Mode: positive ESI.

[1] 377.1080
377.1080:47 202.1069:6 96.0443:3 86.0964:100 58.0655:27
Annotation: Small ions: 86.0964 C5H12N+, 58.0655 C3H8N+. Possible markers: 86.0964 (leucine or isoleucine immonium). Tentative formulas, best first: C16H17N4O7+, score 0.65. The first would be C16H16N4O7 as [M+H]+. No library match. Eluted at 1.1 min.

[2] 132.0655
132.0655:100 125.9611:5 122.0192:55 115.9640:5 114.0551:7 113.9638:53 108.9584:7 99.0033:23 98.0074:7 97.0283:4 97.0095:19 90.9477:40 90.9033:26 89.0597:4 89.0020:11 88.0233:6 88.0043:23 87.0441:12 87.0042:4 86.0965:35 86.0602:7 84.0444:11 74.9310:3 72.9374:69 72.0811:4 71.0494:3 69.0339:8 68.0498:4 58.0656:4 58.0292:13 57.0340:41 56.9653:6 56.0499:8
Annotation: Tentative composition C5H10NO3+. Some main peaks are unassigned, so the spectrum may be mixed. Eluted at 1.2 min.

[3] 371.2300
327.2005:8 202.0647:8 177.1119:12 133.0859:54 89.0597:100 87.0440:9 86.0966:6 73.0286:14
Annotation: Small ions: 133.0859 C6H13O3+, 89.0597 C4H9O2+, 87.0440 C4H7O2+, 86.0966 C5H12N+, 73.0286 C3H5O2+. Possible markers: 133.0859 (polyethylene glycol unit), 89.0597 (polyethylene glycol unit). No formula scored well. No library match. Eluted at 1.2 min.

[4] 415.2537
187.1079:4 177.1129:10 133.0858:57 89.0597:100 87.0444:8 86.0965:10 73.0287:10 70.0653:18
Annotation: Small ions: 133.0858 C6H13O3+, 89.0597 C4H9O2+, 87.0444 C4H7O2+, 86.0965 C5H12N+, 73.0287 C3H5O2+, 70.0653 C4H8N+. Possible markers: 133.0858 (polyethylene glycol unit), 89.0597 (polyethylene glycol unit), 70.0653 (proline immonium). Tentative formulas, best first: C19H35N4O6+, score 0.35. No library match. Eluted at 1.3 min.

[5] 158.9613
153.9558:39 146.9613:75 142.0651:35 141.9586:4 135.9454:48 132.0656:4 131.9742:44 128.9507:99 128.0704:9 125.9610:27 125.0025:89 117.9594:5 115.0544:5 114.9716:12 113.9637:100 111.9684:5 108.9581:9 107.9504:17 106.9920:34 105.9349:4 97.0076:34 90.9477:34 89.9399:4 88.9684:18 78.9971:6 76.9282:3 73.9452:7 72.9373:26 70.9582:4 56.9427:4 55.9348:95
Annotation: Likely inorganic or metal-containing ion. Confidence 0.80. Eluted at 1.3 min.

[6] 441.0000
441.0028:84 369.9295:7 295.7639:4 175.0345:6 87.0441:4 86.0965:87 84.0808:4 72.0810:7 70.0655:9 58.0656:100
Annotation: Small ions: 86.0965 C5H12N+, 72.0810 C4H10N+, 70.0655 C4H8N+, 58.0656 C3H8N+. Possible markers: 86.0965 (leucine or isoleucine immonium). No formula scored well. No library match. Eluted at 1.3 min.

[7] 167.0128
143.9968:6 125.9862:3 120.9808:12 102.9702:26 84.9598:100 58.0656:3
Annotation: Likely inorganic or metal-containing ion. Confidence 0.80. Eluted at 1.3 min.

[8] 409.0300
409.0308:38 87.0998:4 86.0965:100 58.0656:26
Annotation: Small ions: 86.0965 C5H12N+, 58.0656 C3H8N+. Possible markers: 86.0965 (leucine or isoleucine immonium). No formula scored well. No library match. Eluted at 1.2 min.

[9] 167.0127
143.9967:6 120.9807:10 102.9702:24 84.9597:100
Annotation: Likely inorganic or metal-containing ion. Confidence 0.80. Eluted at 1.1 min.

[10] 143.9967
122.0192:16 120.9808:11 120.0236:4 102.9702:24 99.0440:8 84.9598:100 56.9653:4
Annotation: Likely inorganic or metal-containing ion. Confidence 0.80. Eluted at 1.2 min.

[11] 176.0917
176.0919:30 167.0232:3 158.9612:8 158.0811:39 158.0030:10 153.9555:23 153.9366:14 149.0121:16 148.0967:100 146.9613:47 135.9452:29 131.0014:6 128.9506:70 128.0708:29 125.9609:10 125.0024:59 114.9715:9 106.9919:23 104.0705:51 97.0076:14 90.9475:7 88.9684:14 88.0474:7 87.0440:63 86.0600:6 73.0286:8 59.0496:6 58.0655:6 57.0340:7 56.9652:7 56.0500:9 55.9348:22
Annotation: Tentative composition C7H14NO4+. Some main peaks are unassigned, so the spectrum may be mixed. Eluted at 1.1 min.

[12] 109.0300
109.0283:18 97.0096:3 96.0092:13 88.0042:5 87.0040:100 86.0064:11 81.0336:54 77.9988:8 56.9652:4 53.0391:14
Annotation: C6H5O2+; most likely C6H4O2 as [M+H]+. No structure assigned. Some main peaks are unassigned, so the spectrum may be mixed. Eluted at 1.1 min.

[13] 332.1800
233.1137:24[C9H17N2O5+] 215.1025:33[C9H15N2O4+] 187.1077:31[C8H15N2O3+] 173.0918:5[C7H13N2O3+] 169.0975:14[C8H13N2O2+] 149.0600:9[C9H9O2+] 143.1172:3 118.0859:10[C5H12NO2+] 86.0966:20[C5H12N+] 72.0810:100[C4H10N+] 70.0652:3 58.0654:4 55.0548:3
Annotation: Tentatively Val-Asp-Val, CC(C)C(N)C(=O)NC(CC(=O)O)C(=O)NC(C(=O)O)C(C)C or a related isomer (C14H25N3O6, [M+H]+). Confidence 0.61. Eluted at 1.2 min.
Ranked candidates for C14H25N3O6 [M+H]+: 61% Val-Asp-Val, CC(C)C(N)C(=O)NC(CC(=O)O)C(=O)NC(C(=O)O)C(C)C; 39% other

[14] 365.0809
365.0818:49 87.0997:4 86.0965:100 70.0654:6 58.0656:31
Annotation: Small ions: 86.0965 C5H12N+, 70.0654 C4H8N+, 58.0656 C3H8N+. Possible markers: 86.0965 (leucine or isoleucine immonium). Tentative formulas, best first: C12H17N2O11+, score 0.30. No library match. Eluted at 1.3 min.

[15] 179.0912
174.9853:3 155.9746:9 127.0389:4 119.0491:6 89.0597:12[C4H9O2+] 85.0284:6[C4H5O2+] 73.0286:100[C3H5O2+]
Annotation: Tentative composition C7H15O5+. This spectrum alone may not be enough to confirm it. Confidence 0.83. Eluted at 1.2 min.
Ranked candidates for C7H14O5 [M+H]+: 13% 2-ethoxyoxane-3,4,5-triol, CCOC1OCC(O)C(O)C1O; 3% 5,6-dimethoxyoxane-3,4-diol, COC1OCC(O)C(O)C1OC; 84% other

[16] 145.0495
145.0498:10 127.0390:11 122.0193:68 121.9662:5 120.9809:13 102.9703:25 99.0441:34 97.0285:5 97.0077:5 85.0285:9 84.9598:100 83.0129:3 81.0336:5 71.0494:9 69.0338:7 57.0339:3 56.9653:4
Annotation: Tentative composition C6H9O4+. Some main peaks are unassigned, so the spectrum may be mixed. Eluted at 1.3 min.

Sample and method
Source given for the study: environmental samples
MS platform: Q Exactive
Preparation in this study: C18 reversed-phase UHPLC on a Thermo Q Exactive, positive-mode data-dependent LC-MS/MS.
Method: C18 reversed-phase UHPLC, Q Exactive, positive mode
Project: EMP 500 Metabolomics
